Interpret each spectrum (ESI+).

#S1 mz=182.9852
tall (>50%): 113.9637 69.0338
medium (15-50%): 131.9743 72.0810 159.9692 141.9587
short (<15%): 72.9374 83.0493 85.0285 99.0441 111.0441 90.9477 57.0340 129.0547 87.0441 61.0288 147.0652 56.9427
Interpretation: Reads as iron adduct ion (FeC5H7N2O2+). Confidence 0.82. Retention time: 2.6 min.

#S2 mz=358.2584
tall (>50%): 102.0914 [C5H12NO+]
medium (15-50%): 358.2599 [C19H36NO5+ precursor] 123.1169 [C9H15+]
short (<15%): 155.0316 81.0701 [C6H9+] 101.0234 [C4H5O3+] 62.0604 [C2H8NO+] 86.0965 [C5H12N+] 179.1046 311.1446 128.1069 [C7H14NO+] 84.0808 [C5H10N+] 83.0857 101.0599 95.0856 72.0811 185.1653 109.1013
Interpretation: Ion formula probably C19H36NO5+. This scan alone may not settle the call. Confidence 0.75. Retention time: 2.6 min.

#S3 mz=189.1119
tall (>50%): 83.0857 [C6H11+ (loss of C3H6O4)] 111.0805 [C7H11O+ (loss of C2H6O3)]
medium (15-50%): 189.1129 [C9H17O4+ precursor] 139.0753 [C8H11O2+ (loss of CH6O2)] 157.0859 [C8H13O3+ (loss of CH4O)] 55.0547 [C4H7+ (loss of C5H10O4)] 69.0703 [C5H9+ (loss of C4H8O4)]
short (<15%): 143.1066 [C8H15O2+ (loss of CH2O2)] 93.0700 [C7H9+ (loss of C2H8O4)] 95.0856 [C7H11+ (loss of C2H6O4)] 129.0911 [C7H13O2+ (loss of C2H4O2)] 97.0650 [C6H9O+ (loss of C3H8O3)] 69.0338 [C4H5O+ (loss of C5H12O3)] 175.0967 [C8H15O4+ (loss of CH2)] 125.0967 84.0888 83.0493 81.0702
Interpretation: Tentatively Suberic acid monomethyl ester, COC(=O)CCCCCCC(=O)O (C9H16O4, [M+H]+). Confidence 0.57. Retention time: 2.6 min.
Structure candidates for C9H16O4 [M+H]+, most likely first: Suberic acid monomethyl ester, COC(=O)CCCCCCC(=O)O 0.57; Azelaic acid, O=C(O)CCCCCCCC(=O)O 0.10; none of these 0.33

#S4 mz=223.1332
tall (>50%): 159.9690 163.1116 [C11H15O+ (loss of C2H4O2)] 155.9749 113.9638 73.0287 [C3H5O2+ (loss of C10H14O)] 141.9587 200.9724 167.0699 [C9H11O3+ (loss of C4H8)] 223.1322 [C13H19O3+ precursor]
medium (15-50%): 177.9559 89.0598 205.1228 [C13H17O2+ (loss of H2O)] 121.1011 [C9H13+ (loss of C4H6O3)] 131.9745 123.0808 [C8H11O+ (loss of C5H8O2)] 93.0699 [C7H9+ (loss of C6H10O3)] 95.0855 [C7H11+ (loss of C6H8O3)] 156.9830
Interpretation: Likely formula C13H18O3 ([M+H]+, ion C13H19O3+). Confidence 0.75. Retention time: 2.6 min.

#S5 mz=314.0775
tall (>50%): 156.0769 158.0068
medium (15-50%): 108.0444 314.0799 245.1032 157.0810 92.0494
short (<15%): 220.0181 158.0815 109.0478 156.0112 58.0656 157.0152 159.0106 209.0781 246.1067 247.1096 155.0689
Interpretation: Low-mass fragments fit 158.0815 C7H12NO3+, 156.0769 C6H10N3O2+, 92.0494 C6H6N+, 58.0656 C3H8N+. Retention time: 2.6 min.

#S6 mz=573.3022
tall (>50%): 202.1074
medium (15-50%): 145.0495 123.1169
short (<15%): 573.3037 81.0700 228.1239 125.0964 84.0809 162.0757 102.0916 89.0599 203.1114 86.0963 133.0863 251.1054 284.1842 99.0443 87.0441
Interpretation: Low-mass fragments fit 125.0964 C8H13O+, 123.1169 C9H15+, 81.0700 C6H9+. Retention time: 2.6 min.

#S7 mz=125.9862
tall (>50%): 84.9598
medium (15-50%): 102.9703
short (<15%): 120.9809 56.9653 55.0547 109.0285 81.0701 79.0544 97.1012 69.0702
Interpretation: Reads as calcium adduct ion (CaC3H4NO2+). Confidence 0.65. Retention time: 2.6 min.

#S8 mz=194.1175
tall (>50%): 194.1175 [C11H16NO2+ precursor] 135.0441 [C8H7O2+ (loss of C3H9N)]
medium (15-50%): 69.0338 [C4H5O+ (loss of C7H11NO)] 58.0656 [C3H8N+ (loss of C8H8O2)]
short (<15%): 89.0597 191.0002 107.0495 [C7H7O+ (loss of C4H9NO)] 106.0278 [C6H4NO+ (loss of C5H12O)] 59.0496 [C3H7O+ (loss of C8H9NO)] 188.9842 97.0229 164.9847 148.9895 172.9894 133.1008 [C10H13+ (loss of CH3NO2)] 93.0698 [C7H9+ (loss of C4H7NO2)] 107.0853 [C8H11+ (loss of C3H5NO2)] 87.0440
Interpretation: Likely formula C11H15NO2 ([M+H]+, ion C11H16NO2+). Confidence 0.82. Retention time: 2.7 min.

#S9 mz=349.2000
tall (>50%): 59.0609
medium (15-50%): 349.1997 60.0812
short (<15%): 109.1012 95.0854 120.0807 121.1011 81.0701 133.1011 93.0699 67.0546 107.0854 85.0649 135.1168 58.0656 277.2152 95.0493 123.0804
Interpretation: Ion formula probably C20H29O5+. This scan alone may not settle the call. Much of the strong signal is not assigned to this ion. Retention time: 2.7 min.

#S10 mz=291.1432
tall (>50%): 69.0338 [C4H5O+] 101.0598 [C5H9O2+ (loss of C8H14O5)]
medium (15-50%): 87.0441 [C4H7O2+] 119.0703 [C5H11O3+ (loss of C8H12O4)] 59.0496 [C3H7O+]
short (<15%): 155.0703 [C8H11O3+ (loss of C5H12O4)] 173.0808 [C8H13O4+ (loss of C5H10O3)] 70.0371 105.0548 205.1074 187.0963 102.0631
Interpretation: Tentatively COC(=O)CC(C)OC(=O)CC(C)OC(=O)CC(C)O (C13H22O7, [M+H]+). Class: Carboxylic acids and derivatives. Confidence 0.54. Retention time: 2.7 min.
Structure candidates for C13H22O7 [M+H]+, most likely first: COC(=O)CC(C)OC(=O)CC(C)OC(=O)CC(C)O 0.54; 3-[3-(4-hydroxybutanoyloxy)pentanoyloxy]butanoic acid, CCC(CC(=O)OC(C)CC(=O)O)OC(=O)CCCO 0.04; none of these 0.42

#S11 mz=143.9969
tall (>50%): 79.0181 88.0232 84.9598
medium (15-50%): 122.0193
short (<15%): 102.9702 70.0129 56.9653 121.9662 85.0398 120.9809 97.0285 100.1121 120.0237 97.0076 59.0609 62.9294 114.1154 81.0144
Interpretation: Low-mass fragments fit 79.0181 C5H3O+. Retention time: 2.7 min.

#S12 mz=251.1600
tall (>50%): 115.0755 [C6H11O2+ (loss of C4H12N2O3)] 101.0598 [C5H9O2+ (loss of C5H14N2O3)]
medium (15-50%): 55.0547 [C4H7+ (loss of C6H16N2O5)] 133.0860 [C6H13O3+ (loss of C4H10N2O2)] 73.0651 [C4H9O+ (loss of C6H14N2O4)] 83.0493 [C5H7O+ (loss of C5H16N2O4)]
short (<15%): 116.0787 119.0704 [C5H11O3+ (loss of C5H12N2O2)] 102.0631 134.0893 56.0581 59.0496 74.0684 84.0526 251.1616 [C10H23N2O5+ precursor] 183.1012 154.0567 145.0512
Interpretation: Ion formula probably C10H23N2O5+. Confidence 0.59. Retention time: 2.7 min.

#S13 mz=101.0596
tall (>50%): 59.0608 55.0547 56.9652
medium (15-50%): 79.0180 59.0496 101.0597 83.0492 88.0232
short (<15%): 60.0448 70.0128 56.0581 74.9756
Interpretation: Likely formula C5H8O2 ([M+H]+, ion C5H9O2+). Much of the strong signal is not assigned to this ion. Retention time: 2.8 min.

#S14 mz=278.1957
tall (>50%): 115.0753 [C6H11O2+ (loss of C7H17NO3)]
medium (15-50%): 133.0862 [C6H13O3+ (loss of C7H15NO2)] 101.0596 [C5H9O2+ (loss of C8H19NO3)] 55.0548 [C4H7+]
short (<15%): 83.0493 [C5H7O+ (loss of C8H21NO4)] 121.1012 [C9H13+ (loss of C4H15NO5)] 95.0856 [C7H11+ (loss of C6H17NO5)] 109.1015 [C8H13+ (loss of C5H15NO5)] 107.0857 [C8H11+ (loss of C5H17NO5)] 93.0699 [C7H9+ (loss of C6H19NO5)] 73.0650 [C4H9O+] 161.1321 [C12H17+ (loss of CH11NO5)] 81.0701 [C6H9+ (loss of C7H19NO5)] 109.0649 [C7H9O+ (loss of C6H19NO4)] 119.0702 [C5H11O3+ (loss of C8H17NO2)] 149.0229 266.0458 95.0489 [C6H7O+ (loss of C7H21NO4)]
Interpretation: Ion formula probably C13H28NO5+. Another ion of the same compound would help confirm this. Confidence 0.80. Retention time: 2.8 min.

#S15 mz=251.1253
tall (>50%): 251.1253 [C12H20NaO4+ precursor]
medium (15-50%): 115.0754 [C6H11O2+ (loss of C6H9NaO2)]
short (<15%): 101.0598 [C5H9O2+ (loss of C7H11NaO2)] 55.0548 [C4H7+ (loss of C8H13NaO4)] 133.0861 [C6H13O3+ (loss of C6H7NaO)] 83.0493 [C5H7O+ (loss of C7H13NaO3)] 116.0789 73.0650 [C4H9O+ (loss of C8H11NaO3)] 119.0702 [C5H11O3+ (loss of C7H9NaO)] 102.0631 93.0699 [C7H9+ (loss of C5H11NaO4)] 125.0961 [C8H13O+ (loss of C4H7NaO3)] 95.0854 [C7H11+ (loss of C5H9NaO4)] 107.0857 [C8H11+ (loss of C4H9NaO4)] 69.0701 [C5H9+ (loss of C7H11NaO4)] 119.0856 [C9H11+ (loss of C3H9NaO4)] 81.0700 [C6H9+ (loss of C6H11NaO4)] 105.0698 [C8H9+ (loss of C4H11NaO4)]
Interpretation: Ion formula probably C12H20NaO4+. This scan alone may not settle the call. Confidence 0.81. Retention time: 2.8 min.

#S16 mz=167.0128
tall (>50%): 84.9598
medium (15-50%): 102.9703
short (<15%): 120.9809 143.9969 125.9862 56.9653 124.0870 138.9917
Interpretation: Reads as inorganic or metal-containing ion. Confidence 0.80. Retention time: 2.8 min.

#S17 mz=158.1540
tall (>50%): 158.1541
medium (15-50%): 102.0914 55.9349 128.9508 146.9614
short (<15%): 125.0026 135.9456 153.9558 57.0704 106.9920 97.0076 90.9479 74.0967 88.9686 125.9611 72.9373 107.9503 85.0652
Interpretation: Likely formula C9H19NO ([M+H]+, ion C9H20NO+). Retention time: 2.8 min.

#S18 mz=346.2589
tall (>50%): 211.1692 [C13H23O2+ (loss of C5H13NO3)] 311.2219 [C18H31O4+ (loss of H2O + NH3)] 107.0852 [C8H11+] 193.1587
medium (15-50%): 293.2102 [C18H29O3+ (loss of 2 H2O + NH3)] 95.0856 [C7H11+] 125.0962 [C8H13O+] 123.0808 [C8H11O+] 169.1225 [C10H17O2+ (loss of C8H19NO3)] 81.0702 [C6H9+] 109.1015 [C8H13+] 99.0441 [C5H7O2+] 105.0701 [C8H9+] 127.1116 [C8H15O+] 93.0702 [C7H9+] 133.1013 [C10H13+] 137.0960 [C9H13O+] 67.0547 [C5H7+]
Interpretation: Ion formula probably C18H36NO5+. Confidence 0.66. Retention time: 2.8 min.

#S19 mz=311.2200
tall (>50%): 109.1012 [C8H13+]
medium (15-50%): 95.0855 [C7H11+] 293.2113 [C18H29O3+ (loss of H2O)] 125.0963 [C8H13O+ (loss of C10H18O3)] 156.0770 107.0857 [C8H11+]
short (<15%): 275.2002 [C18H27O2+ (loss of 2 H2O)] 113.0962 [C7H13O+ (loss of C11H18O3)] 251.1277 156.0116 123.0808 [C8H11O+ (loss of C10H20O3)] 93.0701 [C7H9+] 311.2220 [C18H31O4+ precursor] 191.1070 119.0855 [C9H11+ (loss of C9H20O4)] 127.1121 [C8H15O+ (loss of C10H16O3)] 81.0701 [C6H9+] 193.1590 [C13H21O+ (loss of C5H10O3)]
Interpretation: Ion formula probably C18H31O4+. Confidence 0.69. Retention time: 2.9 min.

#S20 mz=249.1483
tall (>50%): 249.1479 [C15H21O3+ precursor] 95.0492 [C6H7O+ (loss of C9H14O2)] 162.0427 121.1012 [C9H13+ (loss of C6H8O3)] 107.0857 [C8H11+ (loss of C7H10O3)] 135.0803 [C9H11O+ (loss of C6H10O2)]
medium (15-50%): 189.1275 [C13H17O+ (loss of C2H4O2)] 231.1385 [C15H19O2+ (loss of H2O)] 119.0855 [C9H11+ (loss of C6H10O3)] 115.0754 [C6H11O2+ (loss of C9H10O)] 109.1012 [C8H13+ (loss of C7H8O3)] 203.1433 [C14H19O+ (loss of CH2O2)] 133.1011 [C10H13+ (loss of C5H8O3)] 185.1320 [C14H17+ (loss of CH2O2 + H2O)] 93.0702 [C7H9+ (loss of C8H12O3)]
short (<15%): 67.0546 [C5H7+ (loss of C10H14O3)] 147.0802 [C10H11O+ (loss of C5H10O2)] 147.1173 [C11H15+ (loss of C4H6O3)]
Interpretation: Likely formula C15H20O3 ([M+H]+, ion C15H21O3+). Class: Prenol lipids. Confidence 0.82. Retention time: 2.9 min.

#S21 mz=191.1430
tall (>50%): 170.0960 191.1428 [C13H19O+ precursor]
medium (15-50%): 161.0907 173.1324 [C13H17+ (loss of H2O)] 135.0806 [C9H11O+ (loss of C4H8)] 121.1014 [C9H13+ (loss of C4H6O)] 109.1012 [C8H13+ (loss of C5H6O)] 167.9768 107.0491 [C7H7O+ (loss of C6H12)] 139.9824 107.0854 [C8H11+ (loss of C5H8O)] 133.1010 [C10H13+ (loss of C3H6O)] 179.1004 131.0853 [C10H11+ (loss of C3H8O)] 67.0545 [C5H7+ (loss of C8H12O)] 59.0496 [C3H7O+ (loss of C10H12)] 105.0699 [C8H9+ (loss of C5H10O)] 71.0495 [C4H7O+ (loss of C9H12)]
Interpretation: Ion formula C13H19O+; adduct and structure open. Confidence 0.96. Retention time: 2.9 min.
Structure candidates, most likely first: 10-Isopropenyl-3,7-cyclodecadien-1-one, C=C(C)C1CC=CCCC=CCC1=O as [M+H]+ 0.14; 6,8-dimethyltricyclo[5.3.1.03,8]undec-5-en-2-one, CC1=CCC2C(=O)C3CCC2(C)C1C3 as [M+H]+ 0.06; 1,4,4,7a-tetramethyl-1,4,5,7a-tetrahydro-2H-inden-2-one, CC1C(=O)C=C2C(C)(C)CC=CC21C as [M+H]+ 0.05; CC1=CC(=O)CC(C)(C)C1C=CC(C)O as [M+H-H2O]+ 0.04; 4-(2,6,6-Trimethylcyclohexa-1,3-dienyl)but-3-en-2-one, CC(=O)C=CC1=C(C)C=CCC1(C)C as [M+H]+ 0.04; none of these 0.67

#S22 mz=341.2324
tall (>50%): 97.0648 [C6H9O+]
medium (15-50%): 137.0962 [C9H13O+] 305.2105 [C19H29O3+ (loss of 2 H2O)] 161.0962 [C11H13O+ (loss of C8H20O4)] 323.2216 [C19H31O4+ (loss of H2O)] 83.0857 [C6H11+] 189.1122 [C9H17O4+ (loss of C10H16O)] 291.1951 [C18H27O3+ (loss of CH6O2)] 111.0805 [C7H11O+] 273.1845 [C18H25O2+ (loss of CH8O3)] 119.0856 [C9H11+] 113.0597 [C6H9O2+] 135.1169 [C10H15+] 95.0855 [C7H11+] 167.1067 [C10H15O2+ (loss of C9H18O3)] 93.0699 [C7H9+] 207.1378 [C13H19O2+ (loss of C6H14O3)] 81.0700 [C6H9+]
Interpretation: A weak lead: FA 19:3;O3, C19H32O5, [M+H]+. Confidence 0.50. Retention time: 2.9 min.

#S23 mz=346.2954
tall (>50%): 265.2161 [C17H29O2+ (loss of C2H11NO2)] 283.2264 [C17H31O3+ (loss of C2H9NO)]
medium (15-50%): 161.1326 [C12H17+ (loss of C7H23NO4)] 113.0961 [C7H13O+] 229.1954 [C17H25+ (loss of C2H15NO4)] 71.0495 [C4H7O+] 247.2058 [C17H27O+ (loss of C2H13NO3)] 109.1012 [C8H13+] 145.1013 [C11H13+] 197.1537 121.1012 [C9H13+]
short (<15%): 141.0911 [C8H13O2+] 81.0701 [C6H9+] 95.0856 [C7H11+] 85.0649 [C5H9O+] 119.0857 [C9H11+] 133.1014 [C10H13+] 99.0805 [C6H11O+]
Interpretation: Likely formula C19H36O4 ([M+NH4]+, ion C19H40NO4+). Confidence 0.85. Retention time: 2.9 min.

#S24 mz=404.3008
tall (>50%): 323.2215 [C19H31O4+ (loss of C2H11NO2)]
medium (15-50%): 305.2106 [C19H29O3+ (loss of C2H13NO3)] 97.0648 [C6H9O+] 137.0962 [C9H13O+] 291.1949 [C18H27O3+ (loss of C3H15NO3)] 189.1123 [C9H17O4+] 161.0961 [C11H13O+] 273.1846 [C18H25O2+ (loss of C3H17NO4)] 135.1168 [C10H15+]
short (<15%): 113.0597 [C6H9O2+] 111.0805 [C7H11O+] 83.0857 [C6H11+] 324.2249 119.0855 [C9H11+] 157.0860 [C8H13O3+] 167.1066 [C10H15O2+] 139.0756 [C8H11O2+] 95.0855 [C7H11+]
Interpretation: Likely formula C21H38O6 ([M+NH4]+, ion C21H42NO6+). Confidence 0.84. Retention time: 2.9 min.

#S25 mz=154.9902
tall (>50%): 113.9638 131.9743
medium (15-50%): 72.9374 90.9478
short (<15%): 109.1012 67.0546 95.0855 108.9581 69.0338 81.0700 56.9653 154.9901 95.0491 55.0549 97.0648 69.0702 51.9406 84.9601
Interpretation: Reads as inorganic or metal-containing ion. Confidence 0.80. Retention time: 2.9 min.

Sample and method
Source given for the study: environmental samples
Mass spectrometer: Q Exactive
Study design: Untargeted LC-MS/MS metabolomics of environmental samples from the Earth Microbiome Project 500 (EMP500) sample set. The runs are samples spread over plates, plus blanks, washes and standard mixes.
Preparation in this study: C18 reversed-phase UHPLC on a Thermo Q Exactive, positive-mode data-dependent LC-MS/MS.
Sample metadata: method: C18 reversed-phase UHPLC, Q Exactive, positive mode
Project: EMP 500 Metabolomics
MassIVE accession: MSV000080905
